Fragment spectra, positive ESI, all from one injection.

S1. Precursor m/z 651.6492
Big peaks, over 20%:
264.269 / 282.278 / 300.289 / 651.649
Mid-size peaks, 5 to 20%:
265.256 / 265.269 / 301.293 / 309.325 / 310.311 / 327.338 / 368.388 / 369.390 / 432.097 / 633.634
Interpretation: Likely inorganic or metal-containing ion. This scan alone may not settle the call. Estimated probability 0.78. Elutes at 23.8 min.

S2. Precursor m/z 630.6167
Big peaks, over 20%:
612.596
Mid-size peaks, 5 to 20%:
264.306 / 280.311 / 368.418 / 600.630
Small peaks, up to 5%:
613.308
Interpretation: Composition C42H80NO2+; not identified further. This scan alone may not settle the call. Much of the strong signal is not assigned to this ion. Elutes at 24.4 min.

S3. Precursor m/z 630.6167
Big peaks, over 20%:
262.253 [C18H32N+] / 280.264 [C18H34NO+]
Mid-size peaks, 5 to 20%:
250.254 [C17H32N+] / 263.257 / 264.269 [C18H34N+]
Small peaks, up to 5%:
95.085 / 251.257 / 252.269 / 265.272 / 281.267 / 282.280 / 368.389 / 612.609 / 630.621 [C42H80NO2+ precursor]
Interpretation: Tentatively the lipid Cer 42:2;O2 (C42H81NO3, [M+H-H2O]+). Estimated probability 0.64. Elutes at 24.4 min.

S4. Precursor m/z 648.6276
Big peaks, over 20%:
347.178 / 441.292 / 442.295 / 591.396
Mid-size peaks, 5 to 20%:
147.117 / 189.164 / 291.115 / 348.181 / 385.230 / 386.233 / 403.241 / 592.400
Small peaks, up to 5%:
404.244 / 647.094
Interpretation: Composition C42H82NO3+; not identified further. This scan alone may not settle the call. Elutes at 24.4 min.

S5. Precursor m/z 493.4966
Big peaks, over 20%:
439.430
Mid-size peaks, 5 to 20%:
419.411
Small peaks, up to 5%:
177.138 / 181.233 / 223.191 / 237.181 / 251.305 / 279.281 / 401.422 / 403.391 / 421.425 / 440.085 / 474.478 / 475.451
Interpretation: Tentative composition C33H65O2+. This scan alone may not settle the call. Much of the strong signal is not assigned to this ion. Elutes at 24.6 min.

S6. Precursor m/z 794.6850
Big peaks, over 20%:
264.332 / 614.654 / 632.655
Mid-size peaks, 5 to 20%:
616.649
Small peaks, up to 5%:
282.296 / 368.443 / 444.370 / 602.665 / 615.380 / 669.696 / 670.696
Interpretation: Composition C48H92NO7+; not identified further. This scan alone may not settle the call. Elutes at 24.3 min.

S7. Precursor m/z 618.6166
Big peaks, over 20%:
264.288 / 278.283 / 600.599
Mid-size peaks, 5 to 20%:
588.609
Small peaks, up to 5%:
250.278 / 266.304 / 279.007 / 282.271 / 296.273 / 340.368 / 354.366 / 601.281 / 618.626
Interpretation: Composition C41H80NO2+; not identified further. This scan alone may not settle the call. Elutes at 24.6 min.

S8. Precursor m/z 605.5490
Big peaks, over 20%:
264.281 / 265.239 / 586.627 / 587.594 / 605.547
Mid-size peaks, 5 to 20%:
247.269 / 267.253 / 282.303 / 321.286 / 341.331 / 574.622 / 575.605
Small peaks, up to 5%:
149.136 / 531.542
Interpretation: Composition C39H73O4+; not identified further. This scan alone may not settle the call. Elutes at 24.2 min.

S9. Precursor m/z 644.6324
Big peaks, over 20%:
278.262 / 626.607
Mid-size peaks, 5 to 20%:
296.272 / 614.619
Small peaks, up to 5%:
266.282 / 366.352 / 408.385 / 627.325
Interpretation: Composition C43H82NO2+; not identified further. This scan alone may not settle the call. Much of the strong signal is not assigned to this ion. Elutes at 24.5 min.

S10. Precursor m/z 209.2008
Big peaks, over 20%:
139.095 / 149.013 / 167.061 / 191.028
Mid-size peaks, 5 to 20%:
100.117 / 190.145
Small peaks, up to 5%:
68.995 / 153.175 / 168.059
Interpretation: Composition C13H25N2+; not identified further. This scan alone may not settle the call. Much of the strong signal is not assigned to this ion. Elutes at 24.9 min.

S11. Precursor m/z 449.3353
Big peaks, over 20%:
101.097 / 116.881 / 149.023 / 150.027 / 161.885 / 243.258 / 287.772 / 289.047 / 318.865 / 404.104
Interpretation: Tentative composition C26H45N2O4+. This scan alone may not settle the call. Elutes at 24.8 min.

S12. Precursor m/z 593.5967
Big peaks, over 20%:
309.327 [C20H41N2+] / 310.310 [C20H40NO+] / 327.337 [C20H43N2O+]
Small peaks, up to 5%:
593.599 [C38H77N2O2+ precursor]
Interpretation: Likely CCCCCCCCCCCCCCCCCC(=O)NCCNC(=O)CCCCCCCCCCCCCCCCC or a close isomer (C38H76N2O2, [M+H]+). Likely class: Fatty Acyls. Estimated probability 0.75. Elutes at 23.9 min.
Chance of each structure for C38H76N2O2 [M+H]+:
- CCCCCCCCCCCCCCCCCC(=O)NCCNC(=O)CCCCCCCCCCCCCCCCC: 0.75
- other: 0.25

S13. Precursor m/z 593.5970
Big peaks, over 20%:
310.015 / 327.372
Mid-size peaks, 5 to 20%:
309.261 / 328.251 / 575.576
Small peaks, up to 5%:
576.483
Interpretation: Tentative composition C38H77N2O2+. This scan alone may not settle the call. Much of the strong signal is not assigned to this ion. Elutes at 23.7 min.

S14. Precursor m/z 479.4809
Big peaks, over 20%:
425.436 [C28H57O2+ loss of C4H6] / 479.483 [C32H63O2+ precursor]
Mid-size peaks, 5 to 20%:
95.085 [C7H11+] / 97.101 [C7H13+] / 109.101 [C8H13+] / 111.117 [C8H15+] / 123.117 [C9H15+] / 426.439
Small peaks, up to 5%:
135.117 [C10H15+] / 137.133 [C10H17+] / 139.112 [C9H15O+] / 149.133 [C11H17+] / 153.128 [C10H17O+] / 405.409 [C28H53O+ loss of C4H10O]
Interpretation: Tentative composition C32H63O2+. Estimated probability 0.58. Elutes at 24.1 min.

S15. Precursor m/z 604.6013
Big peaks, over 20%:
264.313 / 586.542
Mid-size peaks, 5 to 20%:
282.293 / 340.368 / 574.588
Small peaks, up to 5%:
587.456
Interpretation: Composition C40H78NO2+; not identified further. This scan alone may not settle the call. Much of the strong signal is not assigned to this ion. Elutes at 24.3 min.

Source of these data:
Organism: Homo sapiens
Study design: Plasma lipidomics of two patient cohorts sampled before and one hour after an intervention: exercise treadmill testing or a planned myocardial infarction. Each patient serves as their own control.
Run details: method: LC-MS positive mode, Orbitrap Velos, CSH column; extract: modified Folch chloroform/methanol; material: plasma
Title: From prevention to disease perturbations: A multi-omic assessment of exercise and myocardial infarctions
